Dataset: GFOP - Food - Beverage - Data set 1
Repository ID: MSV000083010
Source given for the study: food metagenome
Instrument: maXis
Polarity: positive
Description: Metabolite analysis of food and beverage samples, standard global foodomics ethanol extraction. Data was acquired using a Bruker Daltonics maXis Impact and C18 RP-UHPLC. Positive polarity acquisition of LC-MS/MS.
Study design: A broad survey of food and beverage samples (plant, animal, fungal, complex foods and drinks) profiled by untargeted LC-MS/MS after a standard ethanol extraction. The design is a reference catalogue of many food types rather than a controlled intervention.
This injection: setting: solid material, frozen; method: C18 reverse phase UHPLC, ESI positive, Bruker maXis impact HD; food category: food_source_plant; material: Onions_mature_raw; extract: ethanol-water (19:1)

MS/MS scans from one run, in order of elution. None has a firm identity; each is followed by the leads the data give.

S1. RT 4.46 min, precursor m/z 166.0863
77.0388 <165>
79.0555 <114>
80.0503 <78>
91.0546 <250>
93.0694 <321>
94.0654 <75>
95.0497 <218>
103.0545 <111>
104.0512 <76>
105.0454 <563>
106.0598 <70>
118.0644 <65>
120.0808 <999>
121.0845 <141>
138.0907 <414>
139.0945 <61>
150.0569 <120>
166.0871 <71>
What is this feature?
Ion C9H12NO2+, likely [M+H]+ of C9H11NO2; structure open.
Fragment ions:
  77.0388 C6H5+ loss of C3H7NO2
  80.0503 C5H6N+ loss of C4H6O2
  91.0546 C7H7+ loss of C2H5NO2
  93.0694 C7H9+ loss of C2H3NO2
  94.0654 C6H8N+ loss of C3H4O2
  95.0497 C6H7O+ loss of C3H5NO
  103.0545 C8H7+ loss of CH5NO2
  118.0644 C8H8N+ loss of CH4O2
  120.0808 C8H10N+ loss of CH2O2
  138.0907 C8H12NO+ loss of CO
  166.0871 C9H12NO2+ precursor

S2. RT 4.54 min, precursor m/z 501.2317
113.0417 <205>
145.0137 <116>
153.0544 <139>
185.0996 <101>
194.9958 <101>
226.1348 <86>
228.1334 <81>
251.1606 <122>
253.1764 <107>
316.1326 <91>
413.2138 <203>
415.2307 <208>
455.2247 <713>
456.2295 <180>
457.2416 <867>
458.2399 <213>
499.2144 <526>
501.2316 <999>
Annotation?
Losses from the precursor: CO2 to 457.2416, C3H2O3 to 415.2307. Small ions: 153.0544 C8H9O3+, 145.0137 C5H5O5+.

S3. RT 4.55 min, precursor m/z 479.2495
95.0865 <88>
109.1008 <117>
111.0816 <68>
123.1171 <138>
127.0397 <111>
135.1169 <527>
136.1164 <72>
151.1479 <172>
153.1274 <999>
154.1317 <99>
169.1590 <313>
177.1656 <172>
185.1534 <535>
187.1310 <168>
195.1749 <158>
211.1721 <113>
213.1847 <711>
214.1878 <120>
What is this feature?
Small ions: 169.1590 C11H21O+, 153.1274 C10H17O+, 151.1479 C11H19+, 135.1169 C10H15+, 123.1171 C9H15+, 109.1008 C8H13+.

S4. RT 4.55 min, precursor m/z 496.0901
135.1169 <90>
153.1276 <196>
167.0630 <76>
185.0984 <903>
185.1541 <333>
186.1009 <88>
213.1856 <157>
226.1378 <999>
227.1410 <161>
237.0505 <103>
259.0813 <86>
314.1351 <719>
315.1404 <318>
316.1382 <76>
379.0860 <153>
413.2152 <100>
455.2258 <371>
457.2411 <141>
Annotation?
Small ions: 153.1276 C10H17O+, 135.1169 C10H15+.

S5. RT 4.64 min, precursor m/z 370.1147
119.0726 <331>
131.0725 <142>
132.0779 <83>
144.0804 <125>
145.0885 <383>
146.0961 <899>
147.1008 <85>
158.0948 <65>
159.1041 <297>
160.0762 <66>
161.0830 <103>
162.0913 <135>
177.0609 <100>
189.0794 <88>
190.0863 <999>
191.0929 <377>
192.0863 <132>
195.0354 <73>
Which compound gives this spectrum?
Small ions: 146.0961 C10H12N+, 144.0804 C10H10N+.

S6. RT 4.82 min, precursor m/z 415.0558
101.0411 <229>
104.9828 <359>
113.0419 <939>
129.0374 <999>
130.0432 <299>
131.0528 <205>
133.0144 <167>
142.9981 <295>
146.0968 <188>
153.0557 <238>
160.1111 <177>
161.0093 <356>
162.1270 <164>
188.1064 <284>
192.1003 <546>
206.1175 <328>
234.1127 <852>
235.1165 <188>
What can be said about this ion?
Small ions: 146.0968 C10H12N+, 142.9981 C5H3O5+.

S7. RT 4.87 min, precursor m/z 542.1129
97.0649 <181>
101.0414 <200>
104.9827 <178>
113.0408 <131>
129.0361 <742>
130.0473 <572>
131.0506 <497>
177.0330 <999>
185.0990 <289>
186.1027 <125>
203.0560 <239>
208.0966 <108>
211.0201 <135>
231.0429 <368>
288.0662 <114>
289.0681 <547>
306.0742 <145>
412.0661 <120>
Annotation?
Small ions: 97.0649 C6H9O+.

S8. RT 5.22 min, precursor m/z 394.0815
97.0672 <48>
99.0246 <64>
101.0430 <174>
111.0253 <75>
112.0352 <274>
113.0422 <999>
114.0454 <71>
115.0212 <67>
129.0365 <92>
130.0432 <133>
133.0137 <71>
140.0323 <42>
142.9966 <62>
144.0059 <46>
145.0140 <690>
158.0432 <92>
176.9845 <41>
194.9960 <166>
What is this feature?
No confident match or formula.

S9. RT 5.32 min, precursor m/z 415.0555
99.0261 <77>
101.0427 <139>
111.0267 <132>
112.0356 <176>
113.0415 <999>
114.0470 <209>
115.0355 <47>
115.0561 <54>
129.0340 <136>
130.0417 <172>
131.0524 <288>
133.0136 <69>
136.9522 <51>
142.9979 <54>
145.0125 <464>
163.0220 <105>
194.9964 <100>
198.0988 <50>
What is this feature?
Small ions: 142.9979 C5H3O5+. Candidate ion formulas, none certain: C14H15N4O9S+ (score 0.41, explains 74%).

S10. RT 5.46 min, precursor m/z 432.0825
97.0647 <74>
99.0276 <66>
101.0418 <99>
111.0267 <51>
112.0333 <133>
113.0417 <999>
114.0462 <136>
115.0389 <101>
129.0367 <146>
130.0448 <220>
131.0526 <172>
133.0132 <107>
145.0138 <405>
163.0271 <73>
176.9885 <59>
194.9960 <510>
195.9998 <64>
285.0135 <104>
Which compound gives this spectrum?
Small ions: 145.0138 C5H5O5+, 115.0389 C5H7O3+, 97.0647 C6H9O+.

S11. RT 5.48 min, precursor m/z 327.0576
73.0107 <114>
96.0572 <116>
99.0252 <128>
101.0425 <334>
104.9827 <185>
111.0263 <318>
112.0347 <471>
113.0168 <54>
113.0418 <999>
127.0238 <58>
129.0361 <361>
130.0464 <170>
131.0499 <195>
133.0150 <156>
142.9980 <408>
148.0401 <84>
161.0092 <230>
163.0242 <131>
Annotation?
Small ions: 142.9980 C5H3O5+. Candidate ion formulas, none certain: C12H15N4O3S2+ (score 0.31, explains 80%).

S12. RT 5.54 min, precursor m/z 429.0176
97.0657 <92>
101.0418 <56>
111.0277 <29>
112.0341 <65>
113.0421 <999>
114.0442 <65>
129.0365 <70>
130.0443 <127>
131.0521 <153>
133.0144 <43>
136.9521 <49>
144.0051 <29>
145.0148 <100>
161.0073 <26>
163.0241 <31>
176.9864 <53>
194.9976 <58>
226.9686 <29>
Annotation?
Candidate ion formulas, none certain: C14H13N4O8S2+ (score 0.11, explains 83%).

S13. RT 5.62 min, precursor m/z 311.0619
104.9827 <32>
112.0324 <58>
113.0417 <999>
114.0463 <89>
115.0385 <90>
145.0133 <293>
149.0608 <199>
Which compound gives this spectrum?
Small ions: 145.0133 C5H5O5+, 115.0385 C5H7O3+. Candidate ion formulas, none certain: C11H19O6S2+ (score 0.21, explains 77%).

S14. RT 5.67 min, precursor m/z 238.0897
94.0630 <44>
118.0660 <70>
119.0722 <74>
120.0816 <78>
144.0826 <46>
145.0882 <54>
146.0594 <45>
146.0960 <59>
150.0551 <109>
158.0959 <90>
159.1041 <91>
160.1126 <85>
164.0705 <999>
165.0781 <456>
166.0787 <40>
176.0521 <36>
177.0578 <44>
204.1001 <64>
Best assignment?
Candidate ion formulas, none certain: C12H16NO2S+ (score 0.89, explains 63%). Top candidate: [M+H]+ of C12H15NO2S. Under C12H16NO2S+: assigned ions: 164.0705 C9H10NO2+, 160.1126 C11H14N+, 158.0959 C11H12N+, 150.0551 C8H8NO2+, 146.0960 C10H12N+, 146.0594 C9H8NO+, 120.0816 C8H10N+, 118.0660 C8H8N+.

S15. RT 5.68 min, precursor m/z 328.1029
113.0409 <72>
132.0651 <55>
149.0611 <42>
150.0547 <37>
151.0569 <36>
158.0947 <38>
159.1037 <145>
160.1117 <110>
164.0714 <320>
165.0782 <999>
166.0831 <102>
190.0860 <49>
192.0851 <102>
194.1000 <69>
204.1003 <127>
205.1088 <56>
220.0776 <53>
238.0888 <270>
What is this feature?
Small ions: 132.0651 C5H10NO3+.

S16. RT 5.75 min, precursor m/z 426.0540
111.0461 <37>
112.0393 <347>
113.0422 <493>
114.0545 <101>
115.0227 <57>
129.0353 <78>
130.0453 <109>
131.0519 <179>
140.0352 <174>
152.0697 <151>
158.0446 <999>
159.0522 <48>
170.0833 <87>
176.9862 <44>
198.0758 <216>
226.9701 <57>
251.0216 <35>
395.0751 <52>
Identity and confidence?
Small ions: 114.0545 C5H8NO2+, 112.0393 C5H6NO2+.

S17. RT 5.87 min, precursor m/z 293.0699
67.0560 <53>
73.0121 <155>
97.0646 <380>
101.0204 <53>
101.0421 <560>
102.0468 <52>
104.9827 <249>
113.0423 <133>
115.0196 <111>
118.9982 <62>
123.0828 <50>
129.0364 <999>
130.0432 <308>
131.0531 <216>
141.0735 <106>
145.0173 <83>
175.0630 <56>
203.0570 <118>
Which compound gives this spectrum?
Candidate ion formulas, none certain: C12H13N4O3S+ (score 0.51, explains 74%). Top candidate: [M+H]+ of C12H12N4O3S. Under C12H13N4O3S+: fragments: 203.0570 C9H7N4O2+, 130.0432 C4H8N3S+, 129.0364 C6H9OS+, 113.0423 C6H9S+, 101.0421 C5H9S+, 97.0646 C6H9O+.

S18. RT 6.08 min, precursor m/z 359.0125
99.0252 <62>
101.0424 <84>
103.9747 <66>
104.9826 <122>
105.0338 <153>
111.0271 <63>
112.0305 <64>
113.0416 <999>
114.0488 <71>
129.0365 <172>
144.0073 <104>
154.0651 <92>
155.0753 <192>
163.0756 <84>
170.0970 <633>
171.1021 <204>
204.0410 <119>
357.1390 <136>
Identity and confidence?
Candidate ion formulas, none certain: C13H13Cl2N4O2S+ (score 0.19, explains 59%).

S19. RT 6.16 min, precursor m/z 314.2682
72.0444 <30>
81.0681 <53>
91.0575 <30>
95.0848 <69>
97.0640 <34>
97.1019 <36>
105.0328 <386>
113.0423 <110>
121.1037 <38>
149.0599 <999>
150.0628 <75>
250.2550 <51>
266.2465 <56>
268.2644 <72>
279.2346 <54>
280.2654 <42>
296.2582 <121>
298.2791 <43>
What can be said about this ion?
Ion C18H36NO3+, likely [M+H]+ of C18H35NO3; structure open.

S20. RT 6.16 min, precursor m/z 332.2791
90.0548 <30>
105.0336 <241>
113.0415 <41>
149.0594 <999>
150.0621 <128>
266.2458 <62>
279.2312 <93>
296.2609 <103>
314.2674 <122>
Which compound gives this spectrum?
Best ion formula, uncertain: C18H38NO4+.

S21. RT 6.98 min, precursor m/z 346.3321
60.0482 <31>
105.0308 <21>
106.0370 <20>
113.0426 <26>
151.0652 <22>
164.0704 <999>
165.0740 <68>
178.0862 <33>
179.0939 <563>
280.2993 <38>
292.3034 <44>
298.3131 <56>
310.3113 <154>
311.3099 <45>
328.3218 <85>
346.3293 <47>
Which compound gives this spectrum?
Best ion formula, uncertain: C20H44NO3+.

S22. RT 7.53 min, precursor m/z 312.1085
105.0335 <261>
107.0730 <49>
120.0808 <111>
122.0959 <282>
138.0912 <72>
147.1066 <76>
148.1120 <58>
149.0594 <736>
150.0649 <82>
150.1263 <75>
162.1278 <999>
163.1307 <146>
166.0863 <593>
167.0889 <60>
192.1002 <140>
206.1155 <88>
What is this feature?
Candidate ion formulas, none certain: C15H22NO2S2+ (score 0.69, explains 82%); C14H18NO7+ (score 0.31, explains 73%). Top candidate: [M+H]+ of C15H21NO2S2. Under C15H22NO2S2+: fragment formulas: 166.0863 C9H12NO2+, 162.1278 C11H16N+, 149.0594 C9H9O2+, 148.1120 C10H14N+, 138.0912 C8H12NO+, 122.0959 C8H12N+, 120.0808 C8H10N+, 105.0335 C7H5O+.

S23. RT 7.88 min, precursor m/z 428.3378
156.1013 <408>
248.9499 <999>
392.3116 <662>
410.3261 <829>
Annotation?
Best ion formula, uncertain: C24H46NO5+.

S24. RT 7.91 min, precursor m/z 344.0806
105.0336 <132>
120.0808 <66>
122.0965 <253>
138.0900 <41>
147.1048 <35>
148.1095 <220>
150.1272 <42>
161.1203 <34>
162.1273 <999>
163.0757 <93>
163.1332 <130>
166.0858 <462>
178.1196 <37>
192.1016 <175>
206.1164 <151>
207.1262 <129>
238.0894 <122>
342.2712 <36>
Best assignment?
Small ions: 162.1273 C11H16N+, 122.0965 C8H12N+, 120.0808 C8H10N+. Candidate ion formulas, none certain: C16H20Cl2NO3+ (score 0.12, explains 86%); C14H18NO7S+ (score 0.10, explains 81%).

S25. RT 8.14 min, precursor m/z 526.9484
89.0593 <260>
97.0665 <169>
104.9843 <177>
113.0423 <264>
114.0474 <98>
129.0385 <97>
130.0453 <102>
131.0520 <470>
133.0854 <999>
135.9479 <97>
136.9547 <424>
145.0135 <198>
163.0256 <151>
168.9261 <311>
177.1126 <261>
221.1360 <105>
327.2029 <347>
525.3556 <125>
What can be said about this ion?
Small ions: 145.0135 C5H5O5+, 89.0593 C4H9O2+.
